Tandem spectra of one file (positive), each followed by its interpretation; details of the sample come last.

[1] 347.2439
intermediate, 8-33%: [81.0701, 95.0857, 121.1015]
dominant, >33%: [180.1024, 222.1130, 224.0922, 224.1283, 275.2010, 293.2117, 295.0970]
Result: Likely formula C18H34O6 ([M+H]+, ion C18H35O6+). It comes off at 3.3 min.
Peaks:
81.0701 C6H9+
95.0857 C7H11+
121.1015 C9H13+
275.2010 C18H27O2+
293.2117 C18H29O3+

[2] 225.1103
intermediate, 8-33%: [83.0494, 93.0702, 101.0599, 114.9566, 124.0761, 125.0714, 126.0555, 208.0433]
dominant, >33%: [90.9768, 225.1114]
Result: Tentative composition C10H18NaO4+. The call may need more than this one scan. Much of the strong signal is not assigned to this ion. It comes off at 3.3 min.

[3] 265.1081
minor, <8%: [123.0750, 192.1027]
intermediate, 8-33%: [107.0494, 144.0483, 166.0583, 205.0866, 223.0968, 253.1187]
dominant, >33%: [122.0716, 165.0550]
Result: Tentative composition C14H17O5+. It comes off at 3.3 min.
Peaks:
107.0494 C7H7O+
165.0550 C9H9O3+
205.0866 C12H13O3+
223.0968 C12H15O4+

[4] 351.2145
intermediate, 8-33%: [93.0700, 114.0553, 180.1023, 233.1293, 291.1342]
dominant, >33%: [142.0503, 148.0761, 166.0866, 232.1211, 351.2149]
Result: Tentative composition C18H32NaO5+. The call may need more than this one scan. Much of the strong signal is not assigned to this ion. It comes off at 3.3 min.

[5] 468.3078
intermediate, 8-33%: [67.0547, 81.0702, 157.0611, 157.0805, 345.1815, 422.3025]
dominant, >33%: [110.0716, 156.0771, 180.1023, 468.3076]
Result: Likely formula C24H41N3O6 ([M+H]+, ion C24H42N3O6+). It comes off at 3.4 min.
Peaks:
67.0547 C5H7+
81.0702 C6H9+
110.0716 C5H8N3+
156.0771 C6H10N3O2+
157.0611 C6H9N2O3+
180.1023 C10H14NO2+
422.3025 C23H40N3O4+
468.3076 precursor
Candidates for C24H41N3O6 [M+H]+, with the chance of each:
13% CCCCCCCCC1OOC(CCCCCCCC(=O)NC(Cc2cnc[nH]2)C(=O)O)O1 (in silico)
87% not listed

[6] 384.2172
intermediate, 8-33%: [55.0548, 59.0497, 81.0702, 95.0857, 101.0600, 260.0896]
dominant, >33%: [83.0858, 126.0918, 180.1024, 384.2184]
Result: Tentative composition C23H30NO4+. It comes off at 3.4 min.
Peaks:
55.0548 C4H7+
59.0497 C3H7O+
81.0702 C6H9+
83.0858 C6H11+
95.0857 C7H11+
101.0600 C5H9O2+
126.0918 C7H12NO+
180.1024 C10H14NO2+
384.2184 precursor

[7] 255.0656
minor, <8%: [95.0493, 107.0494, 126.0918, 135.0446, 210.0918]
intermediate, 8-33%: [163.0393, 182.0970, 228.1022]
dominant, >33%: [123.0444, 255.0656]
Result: Tentatively Hispidol, O=C1C(=Cc2ccc(O)cc2)Oc2cc(O)ccc21 or a related isomer (C15H10O4, [M+H]+). It comes off at 3.4 min.
Peaks:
107.0494 C7H7O+
123.0444 C7H7O2+
135.0446 C8H7O2+
163.0393 C9H7O3+
255.0656 precursor
Candidates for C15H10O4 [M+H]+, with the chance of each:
15% Hispidol, O=C1C(=Cc2ccc(O)cc2)Oc2cc(O)ccc21
3% Daidzein, O=c1c(-c2ccc(O)cc2)coc2cc(O)ccc12
82% not listed

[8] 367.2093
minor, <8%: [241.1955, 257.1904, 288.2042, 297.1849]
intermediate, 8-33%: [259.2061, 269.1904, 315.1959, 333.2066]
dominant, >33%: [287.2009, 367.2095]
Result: Tentative composition C18H32NaO6+. This scan alone may not settle the call. It comes off at 3.4 min.

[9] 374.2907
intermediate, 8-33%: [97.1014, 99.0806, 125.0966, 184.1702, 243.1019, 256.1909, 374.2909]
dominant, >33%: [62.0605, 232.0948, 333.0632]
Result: Tentative composition C20H40NO5+. It comes off at 3.4 min.
Peaks:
62.0605 C2H8NO+
97.1014 C7H13+
99.0806 C6H11O+
125.0966 C8H13O+
184.1702 C11H22NO+
256.1909 C14H26NO3+
374.2909 precursor

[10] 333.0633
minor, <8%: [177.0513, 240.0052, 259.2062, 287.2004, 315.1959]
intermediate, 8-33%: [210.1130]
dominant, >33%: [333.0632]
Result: Tentative composition C12H14N4NaO4S+. This scan alone may not settle the call. It comes off at 3.4 min.

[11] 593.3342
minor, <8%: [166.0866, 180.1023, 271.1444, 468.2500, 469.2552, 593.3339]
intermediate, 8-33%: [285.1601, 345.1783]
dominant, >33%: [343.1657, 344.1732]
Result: Likely formula C33H44N4O6 ([M+H]+, ion C33H45N4O6+). Likely class: Tetrapyrroles and derivatives. It comes off at 3.4 min.
Peaks:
166.0866 C9H12NO2+
180.1023 C10H14NO2+
271.1444 C16H19N2O2+
285.1601 C17H21N2O2+
343.1657 C19H23N2O4+
344.1732 C19H24N2O4+•
468.2500 C26H34N3O5+
593.3339 precursor
Candidates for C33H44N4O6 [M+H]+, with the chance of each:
16% CCC1=C(C)C(Cc2[nH]c(C=C3N=C(CC4NC(=O)C(C)C4CC)C(C)=C3CCC(=O)O)c(CCC(=O)O)c2C)NC1=O (in silico)
84% not listed

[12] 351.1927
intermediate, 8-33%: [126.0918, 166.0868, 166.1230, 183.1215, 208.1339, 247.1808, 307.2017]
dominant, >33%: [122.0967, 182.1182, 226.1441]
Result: Tentative composition C18H27N2O5+. This scan alone may not settle the call. It comes off at 3.4 min.
Peaks:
122.0967 C8H12N+
126.0918 C7H12NO+
166.0868 C9H12NO2+
166.1230 C10H16NO+
182.1182 C10H16NO2+
208.1339 C12H18NO2+
226.1441 C12H20NO3+
247.1808 C15H23N2O+
307.2017 C17H27N2O3+

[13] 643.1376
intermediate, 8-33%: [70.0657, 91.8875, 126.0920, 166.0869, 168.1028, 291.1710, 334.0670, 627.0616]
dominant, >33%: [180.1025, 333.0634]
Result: Tentative composition C24H28N8NaO8S2+. It comes off at 3.4 min.
Peaks:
70.0657 C4H8N+
126.0920 C7H12NO+

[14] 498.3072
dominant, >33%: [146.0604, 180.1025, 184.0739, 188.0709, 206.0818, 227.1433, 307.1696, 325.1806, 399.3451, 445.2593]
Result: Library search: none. No confident formula. It comes off at 3.4 min.

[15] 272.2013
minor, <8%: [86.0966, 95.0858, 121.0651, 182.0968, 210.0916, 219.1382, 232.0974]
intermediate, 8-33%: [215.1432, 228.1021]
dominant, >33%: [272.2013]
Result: Tentative composition C18H26NO+. It comes off at 3.4 min.

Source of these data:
Organism or sample type: Homo sapiens
Mass spectrometer: Q Exactive
Study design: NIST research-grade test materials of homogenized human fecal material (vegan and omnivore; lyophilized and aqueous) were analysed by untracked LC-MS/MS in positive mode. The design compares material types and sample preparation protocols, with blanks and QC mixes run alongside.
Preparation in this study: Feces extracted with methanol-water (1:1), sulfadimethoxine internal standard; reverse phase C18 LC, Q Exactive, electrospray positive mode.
Material form: aqueous
Material: feces
Extract: methanol-water (1:1)
Method: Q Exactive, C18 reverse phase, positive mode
Treatment: vegan diet
Title: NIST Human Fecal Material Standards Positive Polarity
